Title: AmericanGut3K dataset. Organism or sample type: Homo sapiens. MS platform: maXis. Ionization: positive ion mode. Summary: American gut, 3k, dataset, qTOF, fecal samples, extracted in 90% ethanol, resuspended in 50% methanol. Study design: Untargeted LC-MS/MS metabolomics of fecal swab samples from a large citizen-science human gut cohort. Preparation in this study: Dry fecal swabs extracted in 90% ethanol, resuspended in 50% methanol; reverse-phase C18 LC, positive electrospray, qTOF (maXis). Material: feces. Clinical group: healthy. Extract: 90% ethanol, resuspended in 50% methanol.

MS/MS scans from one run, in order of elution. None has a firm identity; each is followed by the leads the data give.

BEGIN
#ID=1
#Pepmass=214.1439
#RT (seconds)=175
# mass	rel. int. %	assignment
83.0859	34	C6H11+
89.0605	6
124.0756	6	C7H10NO+ (loss of C4H10O2)
126.0909	91	C7H12NO+ (loss of C4H8O2)
128.0960	6
140.1171	9
142.1192	6
149.1333	6
152.9352	8
168.1405	9
192.9878	8
195.1186	6
196.1310	36
214.1435	100	C11H20NO3+ precursor
END
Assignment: Ion C11H20NO3+, likely [M+H]+ of C11H19NO3; structure open. This scan alone may not settle the call.

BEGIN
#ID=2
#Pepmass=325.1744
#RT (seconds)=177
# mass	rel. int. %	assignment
83.0846	6	C6H11+
122.0662	6
124.0755	17	C7H10NO+
125.0809	4
126.0926	11
134.0960	3
136.0777	24
137.0808	4
140.1158	3
164.0702	59	C9H10NO2+
165.0731	20
182.0813	100	C9H12NO3+
183.0838	15
217.0891	3
END
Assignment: Best ion formula, uncertain: C16H25N2O5+. This scan alone may not settle the call.

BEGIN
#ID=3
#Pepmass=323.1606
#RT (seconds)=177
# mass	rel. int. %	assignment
83.0865	5
84.0242	4
124.0756	24	C7H10NO+
136.0766	23
164.0699	64	C9H10NO2+
180.0463	4
181.0332	4
182.0804	100	C9H12NO3+
183.0827	8
249.0967	3
250.1003	3
308.1705	3
315.3176	4
321.1986	6
END
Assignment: Best ion formula, uncertain: C16H23N2O5+. This scan alone may not settle the call.

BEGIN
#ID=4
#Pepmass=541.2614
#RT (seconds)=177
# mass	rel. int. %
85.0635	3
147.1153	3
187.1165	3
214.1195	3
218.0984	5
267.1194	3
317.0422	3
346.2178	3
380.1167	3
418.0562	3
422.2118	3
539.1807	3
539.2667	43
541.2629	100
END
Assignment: Best ion formula, uncertain: C22H46KO12+. This scan alone may not settle the call.

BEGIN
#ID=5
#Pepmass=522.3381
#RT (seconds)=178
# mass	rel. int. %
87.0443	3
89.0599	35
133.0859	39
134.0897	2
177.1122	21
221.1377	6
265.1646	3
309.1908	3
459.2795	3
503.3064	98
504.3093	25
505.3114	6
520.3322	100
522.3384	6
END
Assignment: Low-mass fragments fit 89.0599 C4H9O2+. No formula scored well. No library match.

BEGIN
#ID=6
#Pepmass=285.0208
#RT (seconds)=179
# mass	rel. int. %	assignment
92.0487	21	C6H6N+
93.0525	5
108.0442	30	C6H6NO+
109.0458	4
121.0487	2
130.0129	5
155.9844	3
156.0120	100	C6H6NO2S+
157.0145	9
158.0089	5
202.1205	3
221.0356	3
283.1594	4
285.0208	46	C10H10ClN4O2S+ precursor
END
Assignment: Likely Sulfachloropyridazine, Nc1ccc(S(=O)(=O)Nc2ccc(Cl)nn2)cc1 (C10H9ClN4O2S, [M+H]+). Likely class: Benzene and substituted derivatives.
Candidates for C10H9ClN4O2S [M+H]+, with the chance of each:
- Sulfachloropyridazine, Nc1ccc(S(=O)(=O)Nc2ccc(Cl)nn2)cc1 (0.88)
- Sulfaclozine, Nc1ccc(S(=O)(=O)Nc2cncc(Cl)n2)cc1 (0.04)
- something else (0.08)

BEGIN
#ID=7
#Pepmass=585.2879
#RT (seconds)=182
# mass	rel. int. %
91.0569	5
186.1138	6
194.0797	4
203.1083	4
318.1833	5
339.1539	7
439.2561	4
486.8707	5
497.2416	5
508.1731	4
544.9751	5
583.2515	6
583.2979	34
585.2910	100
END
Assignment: Best ion formula, uncertain: C24H50KO13+. This scan alone may not settle the call.

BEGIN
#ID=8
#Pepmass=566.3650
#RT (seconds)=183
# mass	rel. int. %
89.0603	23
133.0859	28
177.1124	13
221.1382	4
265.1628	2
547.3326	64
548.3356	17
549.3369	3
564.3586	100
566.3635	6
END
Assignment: Low-mass fragments fit 89.0603 C4H9O2+. No formula scored well. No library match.

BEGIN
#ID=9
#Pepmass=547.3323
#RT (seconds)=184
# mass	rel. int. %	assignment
87.0448	6	C4H7O2+
89.0593	52	C4H9O2+
90.0647	6
133.0862	67
177.1133	37
221.1359	8
265.1644	14	C12H25O6+
283.1729	5	C12H27O7+
309.1903	7	C14H29O7+
327.2023	5	C14H31O8+
353.2138	5
415.2555	4	C18H39O10+
503.3080	6	C22H47O12+ (loss of C2H4O)
547.3319	100	C24H51O13+ precursor
END
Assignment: [M+H]+ of C24H50O13; best candidate, uncertain: dodecaethylene glycol, OCCOCCOCCOCCOCCOCCOCCOCCOCCOCCOCCOCCO.
Candidates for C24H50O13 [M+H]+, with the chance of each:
- dodecaethylene glycol, OCCOCCOCCOCCOCCOCCOCCOCCOCCOCCOCCOCCO (0.70)
- something else (0.30)

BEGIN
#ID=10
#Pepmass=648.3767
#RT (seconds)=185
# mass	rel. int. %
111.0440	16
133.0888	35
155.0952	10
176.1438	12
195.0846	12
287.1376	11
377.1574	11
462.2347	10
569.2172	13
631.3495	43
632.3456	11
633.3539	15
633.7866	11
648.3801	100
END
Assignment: Best ion formula, uncertain: C28H58NO15+. This scan alone may not settle the call.

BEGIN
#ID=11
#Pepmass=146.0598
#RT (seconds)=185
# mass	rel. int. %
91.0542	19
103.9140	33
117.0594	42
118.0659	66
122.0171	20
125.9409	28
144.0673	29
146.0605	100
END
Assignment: The ion is C9H8NO+.

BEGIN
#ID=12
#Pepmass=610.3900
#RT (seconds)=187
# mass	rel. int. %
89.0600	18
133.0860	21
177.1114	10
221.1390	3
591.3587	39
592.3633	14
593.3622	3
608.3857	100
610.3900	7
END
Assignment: Low-mass fragments fit 89.0600 C4H9O2+. No formula scored well. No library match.

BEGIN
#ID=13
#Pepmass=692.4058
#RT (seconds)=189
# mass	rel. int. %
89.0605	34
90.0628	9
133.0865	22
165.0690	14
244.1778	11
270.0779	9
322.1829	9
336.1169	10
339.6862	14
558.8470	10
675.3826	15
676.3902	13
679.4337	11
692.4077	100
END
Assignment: The ion is C30H62NO16+. This scan alone may not settle the call.

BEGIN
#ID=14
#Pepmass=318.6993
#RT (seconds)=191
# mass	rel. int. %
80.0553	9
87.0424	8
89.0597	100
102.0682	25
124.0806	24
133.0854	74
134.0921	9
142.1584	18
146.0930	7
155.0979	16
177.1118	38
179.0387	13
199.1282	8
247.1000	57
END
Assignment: Low-mass fragments fit 89.0597 C4H9O2+. No formula scored well. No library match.

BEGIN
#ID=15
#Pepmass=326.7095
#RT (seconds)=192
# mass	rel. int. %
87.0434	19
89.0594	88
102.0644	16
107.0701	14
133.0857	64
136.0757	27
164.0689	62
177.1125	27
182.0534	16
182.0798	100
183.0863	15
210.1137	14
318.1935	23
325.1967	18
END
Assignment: Low-mass fragments fit 107.0701 C4H11O3+, 89.0594 C4H9O2+, 87.0434 C4H7O2+. No formula scored well. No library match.

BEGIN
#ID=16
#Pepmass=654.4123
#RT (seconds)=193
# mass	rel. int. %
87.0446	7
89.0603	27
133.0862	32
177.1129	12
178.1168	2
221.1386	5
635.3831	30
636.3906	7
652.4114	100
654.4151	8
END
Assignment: Low-mass fragments fit 89.0603 C4H9O2+, 87.0446 C4H7O2+. No formula scored well. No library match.

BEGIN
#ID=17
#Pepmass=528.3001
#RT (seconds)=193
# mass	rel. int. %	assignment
89.0614	14
129.1067	10
137.1000	8
161.1319	13	C12H17+
177.1126	12
239.1520	11	C13H21NO3+•
346.1432	10
395.9443	10
412.3236	25	C24H46NO2S+
413.3296	18
430.3371	9
510.2870	100	C27H44NO6S+ (loss of H2O)
512.2786	13	C27H44O7S+•
525.1267	8
END
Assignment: Best ion formula, uncertain: C27H46NO7S+.

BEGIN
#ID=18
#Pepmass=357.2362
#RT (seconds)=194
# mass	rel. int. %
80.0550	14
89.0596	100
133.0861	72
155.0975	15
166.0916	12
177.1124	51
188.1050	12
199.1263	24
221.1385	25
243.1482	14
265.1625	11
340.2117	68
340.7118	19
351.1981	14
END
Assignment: Tentative formulas, best first: C18H33N2O5+ (score 0.65, explains 57%). Top candidate: [M+H]+ of C18H32N2O5. Under C18H33N2O5+: peaks explained: 340.2117 C18H30NO5+, 243.1482 C15H19N2O+. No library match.

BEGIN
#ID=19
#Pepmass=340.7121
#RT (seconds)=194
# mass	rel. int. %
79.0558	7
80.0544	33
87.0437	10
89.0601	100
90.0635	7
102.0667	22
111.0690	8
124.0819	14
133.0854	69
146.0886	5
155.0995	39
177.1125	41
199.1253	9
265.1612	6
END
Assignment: Low-mass fragments fit 89.0601 C4H9O2+, 87.0437 C4H7O2+. No formula scored well. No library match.

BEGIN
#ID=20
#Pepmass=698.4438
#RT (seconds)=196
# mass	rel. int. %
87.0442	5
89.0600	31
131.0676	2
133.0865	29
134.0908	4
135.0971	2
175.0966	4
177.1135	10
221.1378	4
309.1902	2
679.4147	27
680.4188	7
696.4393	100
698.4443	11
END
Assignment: Low-mass fragments fit 89.0600 C4H9O2+, 87.0442 C4H7O2+. No formula scored well. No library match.

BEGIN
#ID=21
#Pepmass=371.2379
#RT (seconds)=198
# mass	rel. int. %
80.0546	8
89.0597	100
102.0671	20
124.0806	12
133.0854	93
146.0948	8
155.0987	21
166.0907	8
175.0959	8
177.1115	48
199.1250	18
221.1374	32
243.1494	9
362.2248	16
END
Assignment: Low-mass fragments fit 89.0597 C4H9O2+. No formula scored well. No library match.

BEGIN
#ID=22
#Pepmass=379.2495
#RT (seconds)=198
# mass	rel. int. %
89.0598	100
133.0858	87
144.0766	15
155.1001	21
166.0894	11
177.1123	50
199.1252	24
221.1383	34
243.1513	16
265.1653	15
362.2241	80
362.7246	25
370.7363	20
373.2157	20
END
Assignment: Best ion formula, uncertain: C22H35O5+. This scan alone may not settle the call.

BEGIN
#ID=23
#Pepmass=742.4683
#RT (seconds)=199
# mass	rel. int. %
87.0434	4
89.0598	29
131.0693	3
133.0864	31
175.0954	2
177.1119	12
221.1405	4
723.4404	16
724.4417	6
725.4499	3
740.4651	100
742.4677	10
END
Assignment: Low-mass fragments fit 89.0598 C4H9O2+. No formula scored well. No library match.

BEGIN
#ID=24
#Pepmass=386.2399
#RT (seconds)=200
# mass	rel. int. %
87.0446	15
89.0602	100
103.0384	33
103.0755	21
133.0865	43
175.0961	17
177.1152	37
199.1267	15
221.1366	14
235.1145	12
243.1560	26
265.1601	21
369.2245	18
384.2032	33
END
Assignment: Low-mass fragments fit 103.0755 C5H11O2+, 103.0384 C4H7O3+, 89.0602 C4H9O2+, 87.0446 C4H7O2+. No formula scored well. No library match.

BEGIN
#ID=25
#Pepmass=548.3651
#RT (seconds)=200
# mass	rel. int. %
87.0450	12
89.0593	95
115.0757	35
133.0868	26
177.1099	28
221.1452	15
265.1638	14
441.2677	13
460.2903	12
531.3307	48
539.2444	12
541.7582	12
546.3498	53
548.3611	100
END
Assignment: Best ion formula, uncertain: C24H54NO12+. The call may need more than this one scan.

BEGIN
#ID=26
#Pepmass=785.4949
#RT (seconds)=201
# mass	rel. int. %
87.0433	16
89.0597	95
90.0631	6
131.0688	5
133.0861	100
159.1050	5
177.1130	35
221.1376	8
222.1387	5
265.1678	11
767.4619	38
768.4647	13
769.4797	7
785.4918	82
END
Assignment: Likely HO-PEG17-OH, OCCOCCOCCOCCOCCOCCOCCOCCOCCOCCOCCOCCOCCOCCOCCOCCOCCO (C34H70O18, [M+NH4]+). The selected precursor is its M+1 isotope peak.

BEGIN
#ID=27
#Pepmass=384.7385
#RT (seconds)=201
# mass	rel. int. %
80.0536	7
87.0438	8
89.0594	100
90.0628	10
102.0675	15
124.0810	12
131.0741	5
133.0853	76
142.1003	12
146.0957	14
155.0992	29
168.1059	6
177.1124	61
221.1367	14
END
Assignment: Low-mass fragments fit 146.0957 C10H12N+, 89.0594 C4H9O2+, 87.0438 C4H7O2+. No formula scored well. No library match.

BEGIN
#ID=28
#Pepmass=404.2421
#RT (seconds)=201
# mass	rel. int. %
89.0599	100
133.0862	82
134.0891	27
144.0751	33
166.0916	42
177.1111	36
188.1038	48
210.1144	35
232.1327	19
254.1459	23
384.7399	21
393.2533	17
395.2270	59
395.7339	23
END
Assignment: Low-mass fragments fit 89.0599 C4H9O2+. No formula scored well. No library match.

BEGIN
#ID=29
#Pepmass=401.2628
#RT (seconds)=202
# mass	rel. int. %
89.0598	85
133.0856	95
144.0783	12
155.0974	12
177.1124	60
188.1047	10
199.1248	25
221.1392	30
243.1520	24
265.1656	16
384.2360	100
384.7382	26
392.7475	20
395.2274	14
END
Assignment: Losses from the precursor: NH3 to 384.2360. Low-mass fragments fit 89.0598 C4H9O2+. No formula scored well. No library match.
